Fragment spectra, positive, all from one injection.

{"SpectrumId": "S1", "Pepmass": 1329.6306, "mz": [115.040,127.041,133.050,145.050,163.061,259.082,273.222,295.103,325.114,397.312,399.328,400.330,415.322,416.325,417.337,418.341,419.342,457.156,577.374,578.380,579.390,580.394], "rel": [4,4,8,15,22,7,5,20,15,9,16,5,42,12,100,28,4,3,12,4,37,12], "label": ["C5H7O3+","","C5H9O4+","C6H9O4+","C6H11O5+","C11H15O7+","C19H29O+","C11H19O9+","C12H21O10+","C27H41O2+","C27H43O2+","","C27H43O3+","","C27H45O3+","","","","","","",""]}
Interpretation: Tentative composition C61H101O31+. (p = 0.53). Eluted at 4.4 min.

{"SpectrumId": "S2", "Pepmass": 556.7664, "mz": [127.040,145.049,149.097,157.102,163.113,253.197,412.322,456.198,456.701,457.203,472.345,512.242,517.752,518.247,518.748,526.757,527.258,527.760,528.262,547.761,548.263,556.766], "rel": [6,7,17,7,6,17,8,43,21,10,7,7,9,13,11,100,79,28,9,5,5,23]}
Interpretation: Losses from the precursor: CH2O to 526.757. Small ions: 163.113 C11H15O+, 157.102 C12H13+, 149.097 C10H13O+. Eluted at 4.5 min.

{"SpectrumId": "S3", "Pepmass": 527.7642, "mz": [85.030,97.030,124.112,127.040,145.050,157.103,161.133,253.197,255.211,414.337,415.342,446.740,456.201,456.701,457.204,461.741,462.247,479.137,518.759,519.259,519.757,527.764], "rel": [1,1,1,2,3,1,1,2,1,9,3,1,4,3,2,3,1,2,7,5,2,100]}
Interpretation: Small ions: 161.133 C12H17+, 157.103 C12H13+, 97.030 C5H5O2+. Eluted at 4.5 min.

{"SpectrumId": "S4", "Pepmass": 1032.5374, "mz": [114.092,145.052,163.061,253.195,271.207,396.327,397.325,414.338,415.339,416.341,576.390,577.395,578.398,739.431,741.446,900.496,1032.536], "rel": [1,1,2,2,1,3,2,5,2,1,2,1,1,1,1,1,100], "label": ["C6H12NO+","","C6H11O5+","C19H25+","C19H27O+","C27H42NO+","","C27H44NO2+","","","","","C37H54O5+•","C39H63O13+","C39H65O13+","C45H74NO17+","C50H82NO21+ precursor"]}
Interpretation: [M+H]+ of C50H81NO21; a weak lead is CC1CC(O)C2C(C)C3C(CC4C5CC=C6CC(OC7OC(CO)C(OC8OC(CO)C(O)C(OC9OCC(O)C(O)C9O)C8OC8OC(CO)C(O)C(O)C8O)C(O)C7O)CCC6(C)C5CCC43C)N2C1 or something close to it. (p = 0.52). Eluted at 4.5 min.
Structure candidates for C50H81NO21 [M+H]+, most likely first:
  Dehydrotomatine, CC1CCC2(NC1)OC1CC3C4CC=C5CC(OC6OC(CO)C(OC7OC(CO)C(O)C(OC8OCC(O)C(O)C8O)C7OC7OC(CO)C(O)C(O)C7O)C(O)C6O)CCC5(C)C4CCC3(C)C1C2C: 0.29
  CC1CCC2(C)C(=NC1)OC1CC3C4CCC5CC(OC6OC(CO)C(OC7OC(CO)C(O)C(OC8OCC(O)C(O)C8O)C7OC7OC(CO)C(O)C(O)C7O)C(O)C6O)CCC5(C)C4CCC3(C)C12: 0.09
  CC1CC(O)C2C(C)C3C(CC4C5CC=C6CC(OC7OC(CO)C(OC8OC(CO)C(O)C(OC9OCC(O)C(O)C9O)C8OC8OC(CO)C(O)C(O)C8O)C(O)C7O)CCC6(C)C5CCC43C)N2C1: 0.06
  not listed: 0.56

{"SpectrumId": "S5", "Pepmass": 1092.5580, "mz": [145.050,149.097,163.061,255.212,273.221,295.103,325.113,385.312,1003.509,1032.537,1033.540,1034.544,1035.547,1092.558], "rel": [5,4,5,6,6,2,3,2,3,82,46,16,4,100], "label": ["C6H9O4+","C10H13O+","C6H11O5+","C19H27+","C19H29O+","","","","","C50H82NO21+","","","","C52H86NO23+ precursor"]}
Interpretation: Tentative composition C52H86NO23+. (p = 0.53). Eluted at 4.5 min.
Structure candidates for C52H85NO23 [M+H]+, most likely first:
  CC(=O)OC1CC(C)CNC12OC1CC3C4CCC5CC(OC6OC(CO)C(OC7OC(CO)C(O)C(OC8OCC(O)C(O)C8O)C7OC7OC(CO)C(O)C(O)C7O)C(O)C6O)CCC5(C)C4CCC3(C)C1C2C: 0.40
  not listed: 0.60

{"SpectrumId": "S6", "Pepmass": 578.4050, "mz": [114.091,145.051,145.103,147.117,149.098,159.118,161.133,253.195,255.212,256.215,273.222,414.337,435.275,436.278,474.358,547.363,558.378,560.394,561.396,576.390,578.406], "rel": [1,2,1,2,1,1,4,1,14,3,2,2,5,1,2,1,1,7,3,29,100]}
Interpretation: The ion is C33H56NO7+. Eluted at 4.5 min.

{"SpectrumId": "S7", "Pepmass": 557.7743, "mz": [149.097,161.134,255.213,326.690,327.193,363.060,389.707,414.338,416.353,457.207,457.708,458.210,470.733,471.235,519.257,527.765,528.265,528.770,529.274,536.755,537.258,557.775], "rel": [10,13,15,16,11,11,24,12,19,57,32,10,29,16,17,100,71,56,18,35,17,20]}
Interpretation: Losses from the precursor: CH2O to 527.765. Small ions: 161.134 C12H17+, 149.097 C10H13O+. Eluted at 4.5 min.

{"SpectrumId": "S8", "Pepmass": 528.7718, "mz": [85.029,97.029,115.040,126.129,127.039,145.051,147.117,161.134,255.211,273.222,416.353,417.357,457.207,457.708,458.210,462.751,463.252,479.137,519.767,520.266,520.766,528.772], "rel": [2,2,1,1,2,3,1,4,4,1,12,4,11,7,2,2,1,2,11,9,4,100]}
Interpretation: Small ions: 161.134 C12H17+, 147.117 C11H15+, 126.129 C8H16N+, 115.040 C5H7O3+, 97.029 C5H5O2+, 85.029 C4H5O2+. Eluted at 4.6 min.

{"SpectrumId": "S9", "Pepmass": 701.1477, "mz": [117.034,135.044,145.029,163.040,164.042,185.022,218.997,237.008,255.018,341.065,359.076,377.084,378.092,393.053,411.059,499.123,521.105,522.107,539.117,540.119,555.081,701.147], "rel": [4,5,6,100,12,11,4,6,7,5,9,22,5,6,4,5,27,9,48,20,5,69], "label": ["C8H5O+","","C9H5O2+","C9H7O3+","","C9H6NaO3+","","","","","","","","","C17H15O12+","","","","C25H24NaO12+","","","C34H30NaO15+ precursor"]}
Interpretation: [M+Na]+ of C34H30O15; best candidate, uncertain: 3,4,5-tricaffeoylquinic acid, O=C(C=Cc1ccc(O)c(O)c1)OC1CC(O)(C(=O)O)CC(OC(=O)C=Cc2ccc(O)c(O)c2)C1OC(=O)C=Cc1ccc(O)c(O)c1. (p = 0.51). Eluted at 4.6 min.
Structure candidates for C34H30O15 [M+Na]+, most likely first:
  3,4,5-tricaffeoylquinic acid, O=C(C=Cc1ccc(O)c(O)c1)OC1CC(O)(C(=O)O)CC(OC(=O)C=Cc2ccc(O)c(O)c2)C1OC(=O)C=Cc1ccc(O)c(O)c1: 0.51
  1,3,5-Tricaffeoylquinic acid, O=C(C=Cc1ccc(O)c(O)c1)OC1CC(OC(=O)C=Cc2ccc(O)c(O)c2)(C(=O)O)CC(OC(=O)C=Cc2ccc(O)c(O)c2)C1O: 0.11
  O=C(C=Cc1ccc(O)c(O)c1)OC1CC(OC(=O)C=Cc2ccc(O)c(O)c2)(C(=O)O)CC(O)C1OC(=O)C=Cc1ccc(O)c(O)c1: 0.05
  O=C(C=Cc1ccc(O)c(O)c1)OC1CCC(O)(C(=O)O)C(OC(=O)C=Cc2ccc(O)c(O)c2)C1OC(=O)C=Cc1ccc(O)c(O)c1: 0.05
  not listed: 0.28

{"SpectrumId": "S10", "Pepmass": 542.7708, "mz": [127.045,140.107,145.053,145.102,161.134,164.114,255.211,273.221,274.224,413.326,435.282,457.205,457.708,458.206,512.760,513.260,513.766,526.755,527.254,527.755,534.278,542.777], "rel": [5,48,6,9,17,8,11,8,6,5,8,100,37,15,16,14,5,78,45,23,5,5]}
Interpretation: Losses from the precursor: CH2O to 512.760. Small ions: 161.134 C12H17+, 145.102 C11H13+. Eluted at 4.7 min.

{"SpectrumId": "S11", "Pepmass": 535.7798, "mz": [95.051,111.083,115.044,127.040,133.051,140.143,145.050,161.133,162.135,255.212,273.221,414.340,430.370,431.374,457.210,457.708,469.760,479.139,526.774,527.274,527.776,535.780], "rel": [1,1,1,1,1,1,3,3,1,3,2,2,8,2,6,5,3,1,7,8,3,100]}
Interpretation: Small ions: 161.133 C12H17+, 95.051 C6H7O+. Eluted at 4.7 min.

{"SpectrumId": "S12", "Pepmass": 1048.5669, "mz": [145.050,163.064,255.209,273.221,295.101,430.368,431.367,592.420,593.427,1031.559,1048.570], "rel": [2,1,1,1,1,2,1,2,1,1,100], "label": ["C6H9O4+","C9H9NO2+•","","","C21H13NO+•","","C32H47+","","","","C51H86NO21+ precursor"]}
Interpretation: Tentative composition C51H86NO21+. This scan alone may not settle the call. (p = 0.76). Eluted at 4.7 min.

{"SpectrumId": "S13", "Pepmass": 541.2642, "mz": [121.102,127.038,137.097,149.095,149.134,153.091,163.114,167.111,173.135,179.109,187.148,191.145,201.128,215.178,217.160,247.202,257.189,258.195,275.201,276.204,293.213,457.207], "rel": [20,11,12,10,10,25,11,11,21,8,9,23,11,8,9,9,26,9,100,16,74,12], "label": ["C9H13+","","C9H13O+","","","C9H13O2+","","","","","","C13H19O+","C14H17O+","","C15H21O+","","","","C18H27O2+","","C18H29O3+","C22H33O10+"]}
Interpretation: C27H41O11+; most likely C27H40O11 as [M+H]+. No structure assigned. (p = 0.77). Eluted at 4.9 min.

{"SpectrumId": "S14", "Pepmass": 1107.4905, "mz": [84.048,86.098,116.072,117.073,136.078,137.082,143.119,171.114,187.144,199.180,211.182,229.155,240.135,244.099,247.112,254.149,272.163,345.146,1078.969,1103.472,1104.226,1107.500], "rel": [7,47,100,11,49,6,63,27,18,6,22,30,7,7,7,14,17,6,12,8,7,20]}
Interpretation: Small ions: 143.119 C7H15N2O+, 116.072 C5H10NO2+. Eluted at 5.4 min.

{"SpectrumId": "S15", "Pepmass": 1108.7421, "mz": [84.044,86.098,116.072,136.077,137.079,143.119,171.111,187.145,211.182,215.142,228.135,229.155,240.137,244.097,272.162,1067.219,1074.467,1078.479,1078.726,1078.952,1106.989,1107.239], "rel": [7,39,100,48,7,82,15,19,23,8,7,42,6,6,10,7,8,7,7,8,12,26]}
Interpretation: Small ions: 116.072 C5H10NO2+, 86.098 C5H12N+. Eluted at 5.4 min.

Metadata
Source given for the study: food metagenome
Instrument: maXis
Material: food and beverage
Extract: ethanol
Method: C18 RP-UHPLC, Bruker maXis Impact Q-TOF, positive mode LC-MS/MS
Title: Global Foodomics dataset 3500
